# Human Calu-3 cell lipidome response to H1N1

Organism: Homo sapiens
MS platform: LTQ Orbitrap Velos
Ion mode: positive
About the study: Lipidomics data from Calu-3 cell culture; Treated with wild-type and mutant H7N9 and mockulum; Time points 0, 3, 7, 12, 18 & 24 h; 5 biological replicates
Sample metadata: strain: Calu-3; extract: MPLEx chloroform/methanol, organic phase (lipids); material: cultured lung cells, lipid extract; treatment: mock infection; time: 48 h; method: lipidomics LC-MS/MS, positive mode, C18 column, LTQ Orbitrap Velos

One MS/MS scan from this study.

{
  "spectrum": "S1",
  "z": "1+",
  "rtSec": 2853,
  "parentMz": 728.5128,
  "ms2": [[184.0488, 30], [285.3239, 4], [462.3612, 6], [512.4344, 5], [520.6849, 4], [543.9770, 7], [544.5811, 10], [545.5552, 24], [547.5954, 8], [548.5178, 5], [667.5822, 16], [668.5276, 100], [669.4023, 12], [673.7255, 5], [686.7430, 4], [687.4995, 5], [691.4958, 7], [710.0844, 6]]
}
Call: Candidate ion formulas, none certain: C40H76NO6P2+ (56% of fragment height). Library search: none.
